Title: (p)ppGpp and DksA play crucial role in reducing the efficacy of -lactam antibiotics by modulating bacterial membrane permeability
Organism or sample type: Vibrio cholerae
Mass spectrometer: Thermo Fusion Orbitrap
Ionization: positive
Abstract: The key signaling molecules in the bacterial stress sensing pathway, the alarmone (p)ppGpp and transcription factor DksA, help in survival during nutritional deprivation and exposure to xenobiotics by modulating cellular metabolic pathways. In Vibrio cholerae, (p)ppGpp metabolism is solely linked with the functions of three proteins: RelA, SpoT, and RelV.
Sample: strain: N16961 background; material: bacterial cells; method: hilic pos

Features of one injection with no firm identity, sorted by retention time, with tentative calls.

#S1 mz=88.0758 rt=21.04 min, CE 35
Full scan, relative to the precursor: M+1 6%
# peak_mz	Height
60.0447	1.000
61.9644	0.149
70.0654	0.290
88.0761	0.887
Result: C4H10NO+; most likely C4H9NO as [M+H]+. No structure assigned.
Ranked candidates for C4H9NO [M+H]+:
- N-ethylacetamide, CCNC(C)=O: 30%
- Butyramide, CCCC(N)=O: 11%
- something else: 59%
Assigned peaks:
- 60.0447 C2H6NO+ loss of C2H4
- 70.0654 C4H8N+ loss of H2O
- 88.0761 C4H10NO+ precursor

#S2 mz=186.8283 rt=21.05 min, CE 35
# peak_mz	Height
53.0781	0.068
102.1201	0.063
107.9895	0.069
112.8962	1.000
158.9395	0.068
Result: Reads as inorganic or metal-containing ion.

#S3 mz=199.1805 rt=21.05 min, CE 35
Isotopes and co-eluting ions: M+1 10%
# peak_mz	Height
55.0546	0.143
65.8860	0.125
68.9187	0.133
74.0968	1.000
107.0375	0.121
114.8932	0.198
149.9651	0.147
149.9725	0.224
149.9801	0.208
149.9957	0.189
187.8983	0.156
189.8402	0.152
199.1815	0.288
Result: Tentative composition C11H23N2O+. This scan alone may not settle the call.

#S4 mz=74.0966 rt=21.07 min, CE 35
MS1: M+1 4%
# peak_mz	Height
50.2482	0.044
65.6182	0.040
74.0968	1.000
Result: Tentative composition C4H12N+. This scan alone may not settle the call.

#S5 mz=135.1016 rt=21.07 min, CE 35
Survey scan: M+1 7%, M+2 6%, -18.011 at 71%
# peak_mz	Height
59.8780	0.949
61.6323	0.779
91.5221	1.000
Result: Ion formula C6H15O3+; adduct and structure open. This scan alone may not settle the call. Some main peaks are unassigned, so the spectrum may be mixed.

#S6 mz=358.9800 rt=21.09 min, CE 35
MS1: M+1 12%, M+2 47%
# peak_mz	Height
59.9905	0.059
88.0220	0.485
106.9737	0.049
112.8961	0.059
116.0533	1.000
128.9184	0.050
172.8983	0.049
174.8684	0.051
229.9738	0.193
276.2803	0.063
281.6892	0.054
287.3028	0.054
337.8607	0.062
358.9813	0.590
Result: Probably not a sample metabolite as such: aluminium adduct ion, AlC15H8O7S+.

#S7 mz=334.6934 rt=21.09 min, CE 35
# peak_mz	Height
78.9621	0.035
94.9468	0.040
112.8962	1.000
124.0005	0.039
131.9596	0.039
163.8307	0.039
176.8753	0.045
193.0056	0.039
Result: Reads as inorganic or metal-containing ion.

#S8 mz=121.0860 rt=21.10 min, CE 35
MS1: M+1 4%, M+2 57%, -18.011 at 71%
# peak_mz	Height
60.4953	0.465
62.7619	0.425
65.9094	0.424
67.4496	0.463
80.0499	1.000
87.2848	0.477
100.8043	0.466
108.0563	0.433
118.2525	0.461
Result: Tentative composition C5H13O3+. Some main peaks are unassigned, so the spectrum may be mixed.

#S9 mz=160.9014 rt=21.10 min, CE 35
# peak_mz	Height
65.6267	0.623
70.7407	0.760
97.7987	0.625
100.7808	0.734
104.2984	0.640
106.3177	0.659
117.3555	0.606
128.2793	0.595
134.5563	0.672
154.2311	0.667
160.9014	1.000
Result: Reads as inorganic or metal-containing ion. This scan alone may not settle the call.

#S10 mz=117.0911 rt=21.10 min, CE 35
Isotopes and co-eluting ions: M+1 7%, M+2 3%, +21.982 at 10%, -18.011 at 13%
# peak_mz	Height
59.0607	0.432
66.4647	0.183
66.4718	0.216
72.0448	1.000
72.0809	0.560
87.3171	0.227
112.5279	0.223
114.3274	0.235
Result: Tentative composition C6H13O2+. Some main peaks are unassigned, so the spectrum may be mixed.

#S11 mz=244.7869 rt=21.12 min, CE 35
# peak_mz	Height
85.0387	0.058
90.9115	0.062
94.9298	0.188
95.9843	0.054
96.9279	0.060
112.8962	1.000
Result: Reads as inorganic or metal-containing ion. This scan alone may not settle the call.

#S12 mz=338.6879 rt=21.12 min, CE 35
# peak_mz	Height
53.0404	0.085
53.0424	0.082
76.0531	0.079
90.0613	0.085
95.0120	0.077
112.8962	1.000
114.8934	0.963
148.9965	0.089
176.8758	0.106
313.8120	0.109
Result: Reads as inorganic or metal-containing ion. This scan alone may not settle the call.

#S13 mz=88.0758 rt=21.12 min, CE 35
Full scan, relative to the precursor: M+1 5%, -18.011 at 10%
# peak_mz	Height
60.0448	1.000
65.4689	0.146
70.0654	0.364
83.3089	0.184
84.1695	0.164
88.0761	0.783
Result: C4H10NO+; most likely C4H9NO as [M+H]+. No structure assigned.
Ranked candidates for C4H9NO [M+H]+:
- N-ethylacetamide, CCNC(C)=O: 14%
- something else: 86%
Assigned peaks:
- 60.0448 C2H6NO+ loss of C2H4
- 70.0654 C4H8N+ loss of H2O
- 88.0761 C4H10NO+ precursor

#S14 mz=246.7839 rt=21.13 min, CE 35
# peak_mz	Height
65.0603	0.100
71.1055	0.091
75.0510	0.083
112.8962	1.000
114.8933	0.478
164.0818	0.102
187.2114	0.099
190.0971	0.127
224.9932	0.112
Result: Reads as inorganic or metal-containing ion. This scan alone may not settle the call.

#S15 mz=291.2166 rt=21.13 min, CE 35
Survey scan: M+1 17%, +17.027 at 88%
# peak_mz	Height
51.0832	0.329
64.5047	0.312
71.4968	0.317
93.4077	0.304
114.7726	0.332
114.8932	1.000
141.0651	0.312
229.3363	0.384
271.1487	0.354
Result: Tentative composition C15H31O5+. This scan alone may not settle the call. Some main peaks are unassigned, so the spectrum may be mixed.
